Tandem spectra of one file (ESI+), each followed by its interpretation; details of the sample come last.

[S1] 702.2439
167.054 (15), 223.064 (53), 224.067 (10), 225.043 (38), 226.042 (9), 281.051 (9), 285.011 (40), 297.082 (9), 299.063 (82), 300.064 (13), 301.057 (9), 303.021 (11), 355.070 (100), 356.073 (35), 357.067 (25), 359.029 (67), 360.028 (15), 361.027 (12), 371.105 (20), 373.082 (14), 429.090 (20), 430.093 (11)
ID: Reads as siloxane background ion. Estimated probability 0.95. Retention 755 s.

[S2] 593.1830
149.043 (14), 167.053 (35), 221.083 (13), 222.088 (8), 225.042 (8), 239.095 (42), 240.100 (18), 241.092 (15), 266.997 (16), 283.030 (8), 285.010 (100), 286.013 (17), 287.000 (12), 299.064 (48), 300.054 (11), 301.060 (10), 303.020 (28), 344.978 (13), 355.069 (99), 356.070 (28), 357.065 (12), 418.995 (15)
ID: Reads as siloxane background ion. Estimated probability 0.95. Retention 687 s.

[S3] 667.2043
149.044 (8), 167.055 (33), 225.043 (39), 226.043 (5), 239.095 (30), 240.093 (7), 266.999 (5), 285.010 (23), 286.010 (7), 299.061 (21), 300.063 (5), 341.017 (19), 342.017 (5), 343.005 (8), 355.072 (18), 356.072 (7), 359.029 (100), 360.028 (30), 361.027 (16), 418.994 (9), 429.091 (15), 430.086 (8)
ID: Reads as siloxane background ion. Estimated probability 0.95. Retention 755 s.

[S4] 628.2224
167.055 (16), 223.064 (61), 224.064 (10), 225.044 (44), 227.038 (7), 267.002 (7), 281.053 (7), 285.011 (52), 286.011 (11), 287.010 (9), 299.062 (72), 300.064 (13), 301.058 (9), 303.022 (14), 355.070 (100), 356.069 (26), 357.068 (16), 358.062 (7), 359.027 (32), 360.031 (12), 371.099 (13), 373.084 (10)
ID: Reads as siloxane background ion. Estimated probability 0.95. Retention 686 s.

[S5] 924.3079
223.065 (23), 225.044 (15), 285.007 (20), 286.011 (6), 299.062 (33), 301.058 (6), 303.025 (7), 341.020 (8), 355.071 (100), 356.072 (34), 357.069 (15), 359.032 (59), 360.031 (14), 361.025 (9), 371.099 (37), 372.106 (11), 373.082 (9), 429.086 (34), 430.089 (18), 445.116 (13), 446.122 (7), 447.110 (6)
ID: Reads as siloxane background ion. Estimated probability 0.95. Retention 902 s.

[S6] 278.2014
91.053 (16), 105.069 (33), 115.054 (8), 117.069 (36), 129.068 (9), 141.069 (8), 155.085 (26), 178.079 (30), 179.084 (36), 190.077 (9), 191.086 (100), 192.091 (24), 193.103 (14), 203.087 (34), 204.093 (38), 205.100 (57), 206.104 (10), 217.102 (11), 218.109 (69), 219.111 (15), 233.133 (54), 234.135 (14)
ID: Probably not a sample metabolite as such: calcium adduct ion, CaC12H32NO3+. Estimated probability 0.51. Retention 185 s.

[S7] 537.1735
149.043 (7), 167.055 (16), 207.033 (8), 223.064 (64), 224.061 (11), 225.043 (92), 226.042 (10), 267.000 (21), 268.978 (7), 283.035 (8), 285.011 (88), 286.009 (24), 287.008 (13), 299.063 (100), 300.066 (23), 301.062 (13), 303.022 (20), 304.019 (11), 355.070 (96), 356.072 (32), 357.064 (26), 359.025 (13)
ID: Reads as siloxane background ion. Estimated probability 0.95. Retention 605 s.

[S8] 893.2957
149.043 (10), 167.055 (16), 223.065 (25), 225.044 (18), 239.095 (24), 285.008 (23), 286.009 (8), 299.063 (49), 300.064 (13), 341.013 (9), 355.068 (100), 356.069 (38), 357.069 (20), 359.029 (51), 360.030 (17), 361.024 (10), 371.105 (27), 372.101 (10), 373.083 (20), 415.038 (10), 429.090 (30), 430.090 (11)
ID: Reads as siloxane background ion. Estimated probability 0.95. Retention 858 s.

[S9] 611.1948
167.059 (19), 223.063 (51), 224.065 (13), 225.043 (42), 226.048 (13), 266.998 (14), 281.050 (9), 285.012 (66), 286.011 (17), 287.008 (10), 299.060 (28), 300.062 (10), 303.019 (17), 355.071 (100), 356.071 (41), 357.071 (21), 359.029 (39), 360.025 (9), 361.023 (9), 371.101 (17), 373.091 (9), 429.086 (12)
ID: Reads as siloxane background ion. Estimated probability 0.95. Retention 687 s.

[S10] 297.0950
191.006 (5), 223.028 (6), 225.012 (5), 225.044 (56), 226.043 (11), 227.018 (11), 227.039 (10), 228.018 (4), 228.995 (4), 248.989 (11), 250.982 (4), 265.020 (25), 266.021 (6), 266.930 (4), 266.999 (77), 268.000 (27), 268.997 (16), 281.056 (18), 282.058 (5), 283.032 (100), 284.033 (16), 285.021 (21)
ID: Reads as siloxane background ion. A better scan would help confirm this. Estimated probability 0.91. Retention 298 s.

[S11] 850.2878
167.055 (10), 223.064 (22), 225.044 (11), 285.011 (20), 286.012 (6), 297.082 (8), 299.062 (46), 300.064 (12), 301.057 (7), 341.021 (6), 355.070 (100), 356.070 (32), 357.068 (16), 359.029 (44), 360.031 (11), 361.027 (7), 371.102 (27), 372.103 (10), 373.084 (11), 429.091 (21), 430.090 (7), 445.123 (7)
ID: Reads as siloxane background ion. Estimated probability 0.95. Retention 858 s.

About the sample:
Mass spectrometer: maXis
Run type: blank
Project: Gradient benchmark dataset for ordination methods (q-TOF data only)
